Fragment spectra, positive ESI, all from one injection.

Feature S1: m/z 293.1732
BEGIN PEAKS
{67.0549, 131} <C5H7+>
{81.0704, 207} <C6H9+>
{95.0495, 202} <C6H7O+ (loss of C11H18O3)>
{95.0860, 223} <C7H11+ (loss of C10H14O4)>
{107.0859, 177} <C8H11+ (loss of C9H14O4)>
{108.0810, 352}
{109.1013, 129} <C8H13+ (loss of C9H12O4)>
{119.0856, 166} <C9H11+ (loss of C8H14O4)>
{149.0963, 142} <C10H13O+ (loss of C7H12O3)>
{151.1116, 344} <C10H15O+ (loss of C7H10O3)>
{163.1115, 142} <C11H15O+ (loss of C6H10O3)>
{168.1017, 1000}
{211.1482, 196} <C16H19+ (loss of CH6O4)>
{229.1583, 446} <C16H21O+ (loss of CH2O2 + H2O)>
{247.1695, 388} <C16H23O2+ (loss of CH2O2)>
{275.1656, 191}
{275.2005, 175}
{293.1744, 264} <C17H25O4+ (precursor)>
END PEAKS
Best ion formula, uncertain: C17H25O4+. RT 244 s.

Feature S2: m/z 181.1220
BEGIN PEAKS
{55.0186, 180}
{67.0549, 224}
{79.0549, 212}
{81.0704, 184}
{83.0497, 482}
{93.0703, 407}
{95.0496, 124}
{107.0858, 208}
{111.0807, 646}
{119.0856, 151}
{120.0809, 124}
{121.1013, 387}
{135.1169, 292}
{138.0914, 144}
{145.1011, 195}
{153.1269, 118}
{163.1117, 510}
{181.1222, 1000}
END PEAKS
Neutral losses: H2O to 163.1117, 2 H2O to 145.1011, CH2O2 to 135.1169, C2H4O2 to 121.1013. Ranked ion formulas (unconfirmed): C11H17O2+ (78% of fragment height). Assuming C11H17O2+: main product ions: 163.1117 C11H15O+, 153.1269 C10H17O+, 145.1011 C11H13+, 135.1169 C10H15+, 121.1013 C9H13+, 119.0856 C9H11+, 111.0807 C7H11O+, 107.0858 C8H11+, 95.0496 C6H7O+, 93.0703 C7H9+, 83.0497 C5H7O+, 81.0704 C6H9+, 79.0549 C6H7+, 67.0549 C5H7+, 55.0186 C3H3O+. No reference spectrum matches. RT 210 s.

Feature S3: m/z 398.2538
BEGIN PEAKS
{60.0451, 244} <C2H6NO+>
{70.0658, 122} <C4H8N+>
{86.0967, 87} <C5H12N+>
{90.0555, 100} <C3H8NO2+>
{91.0546, 190} <C7H7+>
{105.0700, 78} <C8H9+>
{117.0697, 83} <C9H9+>
{132.0655, 396} <C5H10NO3+>
{200.8802, 61}
{296.1992, 123} <C17H28O4+•>
{308.2001, 98} <C21H26NO+ (loss of H10O5)>
{314.1029, 69}
{325.8590, 69}
{326.2098, 118} <C18H30O5+•>
{344.2219, 134} <C21H30NO3+ (loss of 3 H2O)>
{362.2323, 196} <C21H32NO4+ (loss of 2 H2O)>
{380.2429, 373} <C21H34NO5+ (loss of H2O)>
{398.2542, 1000} <C21H36NO6+ (precursor)>
END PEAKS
Best ion formula, uncertain: C21H36NO6+. RT 178 s.

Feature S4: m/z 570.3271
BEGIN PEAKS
{58.0777, 54}
{67.8921, 54}
{70.0658, 74} <C4H8N+>
{73.0290, 70} <C3H5O2+>
{75.0447, 335} <C3H7O2+>
{84.0813, 63} <C5H10N+>
{94.0649, 94} <C6H8N+>
{138.0253, 77}
{140.0678, 85}
{208.1696, 68} <C13H22NO+>
{243.9023, 59}
{266.7730, 66}
{303.7016, 74}
{328.2262, 103}
{346.2354, 113}
{424.2684, 1000} <C23H38NO6+ (loss of C6H10O4)>
{425.2741, 140}
{570.3212, 73} <C29H48NO10+ (precursor)>
END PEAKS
Ion C29H48NO10+, likely [M+H]+ of C29H47NO10; structure open. RT 172 s.

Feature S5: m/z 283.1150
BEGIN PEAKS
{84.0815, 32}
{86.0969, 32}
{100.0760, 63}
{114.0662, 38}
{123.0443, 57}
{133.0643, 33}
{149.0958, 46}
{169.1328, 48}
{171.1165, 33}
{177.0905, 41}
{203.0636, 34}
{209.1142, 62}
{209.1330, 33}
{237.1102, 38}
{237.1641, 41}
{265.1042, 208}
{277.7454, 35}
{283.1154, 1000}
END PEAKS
Neutral losses: H2O to 265.1042, CH2O2 to 237.1102, C2H2O3 to 209.1142. Ranked ion formulas (unconfirmed): C10H15N6O4+ (60% of fragment height). If right, neutral C10H14N6O4, [M+H]+. Assuming C10H15N6O4+: fragment formulas: 265.1042 C10H13N6O3+, 237.1102 C9H13N6O2+, 209.1142 C8H13N6O+, 114.0662 C4H8N3O+, 100.0760 C5H10NO+, 86.0969 C5H12N+, 84.0815 C5H10N+. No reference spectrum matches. RT 183 s.

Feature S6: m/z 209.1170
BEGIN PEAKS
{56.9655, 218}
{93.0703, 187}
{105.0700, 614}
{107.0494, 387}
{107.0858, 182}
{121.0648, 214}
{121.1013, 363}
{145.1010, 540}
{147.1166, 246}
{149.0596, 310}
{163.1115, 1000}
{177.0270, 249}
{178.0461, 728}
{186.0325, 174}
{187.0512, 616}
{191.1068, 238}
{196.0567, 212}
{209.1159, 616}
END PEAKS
Neutral losses: H2O to 191.1068, CH2O2 to 163.1115, CH2O2 + H2O to 145.1010. By mass alone: 163.1115 C11H15O+, 147.1166 C11H15+, 145.1010 C11H13+, 121.1013 C9H13+, 121.0648 C8H9O+, 107.0858 C8H11+, 107.0494 C7H7O+, 105.0700 C8H9+, 93.0703 C7H9+. Formula: undetermined. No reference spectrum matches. RT 254 s.

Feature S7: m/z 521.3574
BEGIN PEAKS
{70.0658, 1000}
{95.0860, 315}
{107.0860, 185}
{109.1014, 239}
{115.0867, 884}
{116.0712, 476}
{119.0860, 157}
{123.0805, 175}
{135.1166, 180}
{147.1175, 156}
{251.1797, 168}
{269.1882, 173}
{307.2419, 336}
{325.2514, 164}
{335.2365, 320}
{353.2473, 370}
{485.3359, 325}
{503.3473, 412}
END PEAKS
Neutral losses: H2O to 503.3473, 2 H2O to 485.3359. By mass alone: 147.1175 C11H15+, 135.1166 C10H15+, 123.0805 C8H11O+, 119.0860 C9H11+, 116.0712 C5H10NO2+, 115.0867 C5H11N2O+, 109.1014 C8H13+, 107.0860 C8H11+, 95.0860 C7H11+. Formula: undetermined. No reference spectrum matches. RT 224 s.

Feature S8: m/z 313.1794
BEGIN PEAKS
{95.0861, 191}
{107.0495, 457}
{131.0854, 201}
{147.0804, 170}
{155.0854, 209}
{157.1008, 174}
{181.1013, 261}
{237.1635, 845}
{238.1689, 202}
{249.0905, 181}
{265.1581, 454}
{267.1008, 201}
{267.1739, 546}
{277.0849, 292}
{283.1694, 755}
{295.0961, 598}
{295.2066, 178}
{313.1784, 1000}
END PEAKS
Neutral losses: CH2O to 283.1694, CH2O2 to 267.1739. By mass alone: 157.1008 C12H13+, 155.0854 C12H11+, 131.0854 C10H11+, 107.0495 C7H7O+, 95.0861 C7H11+. Formula: undetermined. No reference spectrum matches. RT 205 s.

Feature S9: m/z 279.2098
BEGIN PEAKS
{67.0551, 77} <C5H7+>
{81.0705, 126} <C6H9+ (loss of C15H18)>
{93.0702, 83} <C7H9+ (loss of C14H18)>
{95.0860, 110} <C7H11+ (loss of C14H16)>
{107.0856, 67} <C8H11+ (loss of C13H16)>
{109.1015, 92} <C8H13+ (loss of C13H14)>
{131.0859, 52} <C10H11+ (loss of C11H16)>
{135.1170, 55} <C10H15+ (loss of C11H12)>
{145.1016, 52} <C11H13+ (loss of C10H14)>
{149.0234, 61}
{169.1012, 143} <C13H13+ (loss of C8H14)>
{171.1167, 69} <C13H15+ (loss of C8H12)>
{183.1169, 68} <C14H15+ (loss of C7H12)>
{185.1326, 55} <C14H17+ (loss of C7H10)>
{197.1328, 113} <C15H17+ (loss of C6H10)>
{209.1325, 59} <C16H17+ (loss of C5H10)>
{223.1479, 69} <C17H19+ (loss of C4H8)>
{279.2109, 1000} <C21H27+ (precursor)>
END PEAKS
Best ion formula, uncertain: C21H27+. This scan alone may not settle the call. RT 260 s.

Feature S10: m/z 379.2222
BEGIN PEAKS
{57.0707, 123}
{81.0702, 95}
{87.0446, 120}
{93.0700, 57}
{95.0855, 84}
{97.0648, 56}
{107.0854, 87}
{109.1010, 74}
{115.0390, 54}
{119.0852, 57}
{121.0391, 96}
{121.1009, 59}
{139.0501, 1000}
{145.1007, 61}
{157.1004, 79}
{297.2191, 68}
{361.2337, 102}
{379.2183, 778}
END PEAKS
By mass alone: 139.0501 C6H7N2O2+, 121.1009 C9H13+, 119.0852 C9H11+, 115.0390 C5H7O3+, 109.1010 C8H13+, 107.0854 C8H11+, 97.0648 C6H9O+, 95.0855 C7H11+, 93.0700 C7H9+, 87.0446 C4H7O2+, 81.0702 C6H9+. Ranked ion formulas (unconfirmed): C20H31N2O5+ (68% of fragment height). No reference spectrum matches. RT 259 s.

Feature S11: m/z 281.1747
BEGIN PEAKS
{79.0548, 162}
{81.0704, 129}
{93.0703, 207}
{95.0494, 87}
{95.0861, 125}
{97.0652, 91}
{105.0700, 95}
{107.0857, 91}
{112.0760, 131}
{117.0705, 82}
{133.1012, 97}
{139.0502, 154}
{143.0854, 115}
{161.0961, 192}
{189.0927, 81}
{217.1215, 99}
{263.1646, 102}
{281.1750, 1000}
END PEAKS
Neutral losses: H2O to 263.1646. By mass alone: 133.1012 C10H13+, 117.0705 C9H9+, 107.0857 C8H11+, 105.0700 C8H9+, 97.0652 C6H9O+, 95.0861 C7H11+, 95.0494 C6H7O+, 93.0703 C7H9+, 81.0704 C6H9+, 79.0548 C6H7+. Formula: undetermined. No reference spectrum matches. RT 190 s.

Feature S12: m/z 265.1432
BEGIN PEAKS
{55.0550, 84} <C4H7+>
{83.0497, 48} <C5H7O+ (loss of C10H14O3)>
{93.0700, 35} <C7H9+ (loss of C8H12O4)>
{101.0600, 162} <C5H9O2+ (loss of C10H12O2)>
{109.0648, 40} <C7H9O+ (loss of C8H12O3)>
{109.0762, 65}
{119.0859, 41} <C9H11+ (loss of C6H10O4)>
{131.0855, 38} <C10H11+ (loss of C5H10O4)>
{145.1014, 37} <C11H13+ (loss of C4H8O4)>
{161.0595, 35} <C10H9O2+ (loss of C5H12O2)>
{165.1384, 164}
{171.0802, 43} <C12H11O+ (loss of C3H10O3)>
{189.0909, 118} <C12H13O2+ (loss of C3H8O2)>
{209.1285, 37}
{216.1145, 62} <C14H16O2+•>
{229.1224, 56} <C15H17O2+ (loss of 2 H2O)>
{247.1321, 293}
{265.1433, 1000} <C15H21O4+ (precursor)>
END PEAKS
Ion C15H21O4+, likely [M+H]+ of C15H20O4; structure open. RT 185 s.

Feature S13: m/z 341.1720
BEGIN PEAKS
{69.0704, 131} <C5H9+>
{81.0705, 158} <C6H9+>
{105.0701, 134} <C8H9+>
{107.0858, 156} <C8H11+>
{125.0963, 141} <C8H13O+>
{133.1012, 132} <C10H13+>
{137.0596, 416} <C8H9O2+>
{145.1008, 212} <C11H13+ (loss of C8H13NaO4)>
{159.1170, 165} <C12H15+ (loss of C7H11NaO4)>
{161.0958, 134} <C11H13O+ (loss of C8H13NaO3)>
{199.1113, 182} <C14H15O+ (loss of C5H11NaO3)>
{213.1638, 119} <C16H21+ (loss of C3H5NaO4)>
{215.1425, 157} <C15H19O+ (loss of C4H7NaO3)>
{227.0730, 309}
{243.1379, 1000} <C16H19O2+ (loss of C3H7NaO2)>
{261.1477, 914}
{323.2371, 141}
{341.1734, 204} <C19H26NaO4+ (precursor)>
END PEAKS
Best ion formula, uncertain: C19H26NaO4+. RT 263 s.

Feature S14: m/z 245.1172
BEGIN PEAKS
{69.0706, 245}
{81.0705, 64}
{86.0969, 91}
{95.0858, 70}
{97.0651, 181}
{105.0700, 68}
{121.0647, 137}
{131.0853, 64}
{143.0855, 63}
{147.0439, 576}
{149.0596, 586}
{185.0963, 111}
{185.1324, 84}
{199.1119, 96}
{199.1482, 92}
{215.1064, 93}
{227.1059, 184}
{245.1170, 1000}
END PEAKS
Neutral losses: CH2O to 215.1064, CH2O2 to 199.1119, C2H4O2 to 185.0963. By mass alone: 143.0855 C11H11+, 131.0853 C10H11+, 121.0647 C8H9O+, 105.0700 C8H9+, 97.0651 C6H9O+, 95.0858 C7H11+, 86.0969 C5H12N+, 81.0705 C6H9+. Formula: undetermined. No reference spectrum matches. RT 201 s.

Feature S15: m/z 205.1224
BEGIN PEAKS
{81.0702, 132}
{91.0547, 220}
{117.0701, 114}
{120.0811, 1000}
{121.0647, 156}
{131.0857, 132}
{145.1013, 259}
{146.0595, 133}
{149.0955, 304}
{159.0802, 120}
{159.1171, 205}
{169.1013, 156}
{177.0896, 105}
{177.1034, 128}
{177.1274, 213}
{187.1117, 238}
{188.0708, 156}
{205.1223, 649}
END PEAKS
Neutral losses: H2O to 187.1117, CO to 177.1274, CH2O2 to 159.1171, C2H4O2 to 145.1013. By mass alone: 159.1171 C12H15+, 159.0802 C11H11O+, 145.1013 C11H13+, 131.0857 C10H11+, 121.0647 C8H9O+, 117.0701 C9H9+, 91.0547 C7H7+, 81.0702 C6H9+. Formula: undetermined. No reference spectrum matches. RT 178 s.

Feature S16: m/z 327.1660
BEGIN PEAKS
{86.0970, 24}
{110.0715, 33}
{114.0663, 23}
{125.0965, 22}
{148.0732, 391} <C7H11NNaO+ (loss of C10H13NO2)>
{148.0864, 49}
{184.0736, 52} <C10H11NNaO+ (loss of C7H13NO2)>
{202.0836, 1000} <C10H13NNaO2+ (loss of C7H11NO)>
{203.0870, 53}
{294.1799, 40}
{327.1693, 356} <C17H24N2NaO3+ (precursor)>
END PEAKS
Best ion formula, uncertain: C17H24N2NaO3+. RT 194 s.

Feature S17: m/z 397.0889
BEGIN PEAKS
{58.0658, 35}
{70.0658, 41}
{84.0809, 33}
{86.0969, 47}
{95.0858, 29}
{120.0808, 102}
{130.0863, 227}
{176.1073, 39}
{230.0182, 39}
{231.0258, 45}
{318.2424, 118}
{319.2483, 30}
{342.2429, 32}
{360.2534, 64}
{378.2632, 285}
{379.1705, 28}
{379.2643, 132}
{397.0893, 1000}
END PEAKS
By mass alone: 130.0863 C6H12NO2+, 120.0808 C8H10N+, 95.0858 C7H11+, 86.0969 C5H12N+, 84.0809 C5H10N+, 70.0658 C4H8N+. Formula: undetermined. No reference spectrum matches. RT 188 s.

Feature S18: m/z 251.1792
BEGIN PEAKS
{81.0703, 94} <C6H9+ (loss of C13H14)>
{95.0859, 79} <C7H11+ (loss of C12H12)>
{107.0858, 81} <C8H11+ (loss of C11H12)>
{119.0859, 94} <C9H11+ (loss of C10H12)>
{121.1015, 74} <C9H13+ (loss of C10H10)>
{145.1013, 101} <C11H13+ (loss of C8H10)>
{155.0578, 77}
{169.1013, 138} <C13H13+ (loss of C6H10)>
{171.1163, 89} <C13H15+ (loss of C6H8)>
{173.0967, 87}
{181.1017, 112} <C14H13+ (loss of C5H10)>
{191.1076, 89}
{195.1164, 205} <C15H15+ (loss of C4H8)>
{205.1225, 162}
{209.1315, 248}
{233.1170, 91}
{233.1527, 143}
{251.1810, 1000} <C19H23+ (precursor)>
END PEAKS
Best ion formula, uncertain: C19H23+. RT 206 s.

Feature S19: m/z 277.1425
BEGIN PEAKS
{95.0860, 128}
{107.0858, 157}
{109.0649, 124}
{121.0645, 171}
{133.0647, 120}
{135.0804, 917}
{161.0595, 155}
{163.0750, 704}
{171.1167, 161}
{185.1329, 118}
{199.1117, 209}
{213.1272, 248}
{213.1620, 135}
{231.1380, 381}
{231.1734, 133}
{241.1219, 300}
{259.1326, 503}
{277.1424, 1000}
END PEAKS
Neutral losses: H2O to 259.1326, 2 H2O to 241.1219, CH2O2 to 231.1380, CH2O2 + H2O to 213.1272. By mass alone: 171.1167 C13H15+, 135.0804 C9H11O+, 121.0645 C8H9O+, 109.0649 C7H9O+, 107.0858 C8H11+, 95.0860 C7H11+. Formula: undetermined. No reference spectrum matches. RT 193 s.

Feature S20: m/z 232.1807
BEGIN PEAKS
{81.0708, 62} <C6H9+ (loss of C8H13N3)>
{93.0704, 52} <C7H9+ (loss of C7H13N3)>
{95.0607, 247} <C5H7N2+ (loss of C9H15N)>
{95.0859, 76} <C7H11+ (loss of C7H11N3)>
{105.0702, 107} <C8H9+ (loss of C6H13N3)>
{107.0860, 99} <C8H11+ (loss of C6H11N3)>
{131.0857, 70} <C10H11+ (loss of C4H11N3)>
{138.1275, 83} <C9H16N+ (loss of C5H6N2)>
{145.1008, 109} <C11H13+ (loss of C3H9N3)>
{150.1278, 96} <C10H16N+ (loss of C4H6N2)>
{159.1169, 75} <C12H15+ (loss of C2H7N3)>
{171.1167, 249} <C13H15+ (loss of CH7N3)>
{172.1202, 110}
{173.0959, 53}
{185.1324, 58}
{187.1118, 85}
{187.1479, 196}
{232.1802, 1000} <C14H22N3+ (precursor)>
END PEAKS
Best ion formula, uncertain: C14H22N3+. This scan alone may not settle the call. RT 207 s.

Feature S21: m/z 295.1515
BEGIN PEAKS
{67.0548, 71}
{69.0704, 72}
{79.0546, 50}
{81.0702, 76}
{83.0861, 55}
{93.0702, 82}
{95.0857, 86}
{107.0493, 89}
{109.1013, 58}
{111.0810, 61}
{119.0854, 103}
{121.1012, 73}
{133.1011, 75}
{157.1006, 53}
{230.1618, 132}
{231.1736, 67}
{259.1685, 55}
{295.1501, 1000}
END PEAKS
By mass alone: 133.1011 C10H13+, 121.1012 C9H13+, 119.0854 C9H11+, 111.0810 C7H11O+, 109.1013 C8H13+, 95.0857 C7H11+, 93.0702 C7H9+, 83.0861 C6H11+, 81.0702 C6H9+, 79.0546 C6H7+, 69.0704 C5H9+, 67.0548 C5H7+. Formula: undetermined. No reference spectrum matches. RT 228 s.

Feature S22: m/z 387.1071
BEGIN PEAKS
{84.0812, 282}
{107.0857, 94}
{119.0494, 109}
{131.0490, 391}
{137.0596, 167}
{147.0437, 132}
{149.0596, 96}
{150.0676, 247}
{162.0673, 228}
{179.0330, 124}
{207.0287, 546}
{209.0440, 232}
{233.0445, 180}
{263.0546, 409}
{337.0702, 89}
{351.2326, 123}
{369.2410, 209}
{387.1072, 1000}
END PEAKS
By mass alone: 107.0857 C8H11+, 84.0812 C5H10N+. Formula: undetermined. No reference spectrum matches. RT 229 s.

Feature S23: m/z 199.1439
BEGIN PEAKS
{55.0551, 52} <C4H7+ (loss of C6H12N2O2)>
{61.0403, 406}
{72.0814, 135} <C4H10N+ (loss of C6H9NO2)>
{79.0548, 50} <C6H7+ (loss of C4H12N2O2)>
{83.0496, 109} <C5H7O+ (loss of C5H12N2O)>
{85.0401, 171} <C3H5N2O+ (loss of C7H14O)>
{86.0969, 59} <C5H12N+ (loss of C5H7NO2)>
{91.0546, 296} <C7H7+ (loss of C3H12N2O2)>
{93.0703, 79} <C7H9+ (loss of C3H10N2O2)>
{95.0858, 56} <C7H11+ (loss of C3H8N2O2)>
{97.0397, 73} <C4H5N2O+ (loss of C6H14O)>
{128.0703, 53} <C6H10NO2+ (loss of C4H9N)>
{138.1279, 75} <C9H16N+ (loss of CH3NO2)>
{139.1116, 1000} <C9H15O+ (loss of CH4N2O)>
{176.9813, 50}
{181.1332, 89} <C10H17N2O+ (loss of H2O)>
{182.1542, 97}
{199.1458, 175} <C10H19N2O2+ (precursor)>
END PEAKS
Ion C10H19N2O2+, likely [M+H]+ of C10H18N2O2; structure open. RT 169 s.

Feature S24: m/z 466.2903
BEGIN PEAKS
{55.0549, 33} <C4H7+>
{67.0547, 27} <C5H7+>
{71.0862, 25} <C5H11+>
{79.0547, 20} <C6H7+>
{81.0340, 23} <C5H5O+>
{81.0702, 30} <C6H9+>
{83.0494, 29} <C5H7O+>
{83.0860, 28} <C6H11+>
{93.0702, 37} <C7H9+>
{95.0607, 42} <C5H7N2+>
{95.0859, 34} <C7H11+>
{97.1017, 38} <C7H13+>
{110.0715, 310} <C5H8N3+>
{112.0875, 22} <C5H10N3+>
{119.0856, 37} <C9H11+>
{156.0767, 182} <C6H10N3O2+>
{420.2849, 238} <C23H38N3O4+ (loss of CH2O2)>
{466.2908, 1000} <C24H40N3O6+ (precursor)>
END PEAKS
Best ion formula, uncertain: C24H40N3O6+. RT 232 s.

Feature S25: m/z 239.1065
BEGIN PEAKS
{193.0854, 67}
{193.1011, 109} <C15H13+ (loss of CH2O2)>
{196.0874, 74}
{206.0718, 85}
{211.0751, 523} <C14H11O2+ (loss of C2H4)>
{211.1114, 154} <C15H15O+ (loss of CO)>
{212.0783, 54}
{220.1334, 161}
{221.0955, 144} <C16H13O+ (loss of H2O)>
{221.1311, 69}
{224.0821, 251}
{230.9943, 35}
{239.1072, 1000} <C16H15O2+ (precursor)>
END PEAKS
The ion is C16H15O2+. This scan alone may not settle the call. RT 170 s.

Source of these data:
Organism: Rattus norvegicus
Mass spectrometer: Q Exactive
Preparation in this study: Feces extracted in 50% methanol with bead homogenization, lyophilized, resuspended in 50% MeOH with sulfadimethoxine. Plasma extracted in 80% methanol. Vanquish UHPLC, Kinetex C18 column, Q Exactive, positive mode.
Material: feces
Time: time point 2
Latitude and longitude as deposited: 42.06 N, 87.67 W
Treatment: prebiotic diet (GOS and polydextrose)
Method: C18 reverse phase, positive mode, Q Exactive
Strain: Sprague Dawley
Extract: methanol-water methanol-water (1:1)
Study: ONR Primary - Stool and Plasma
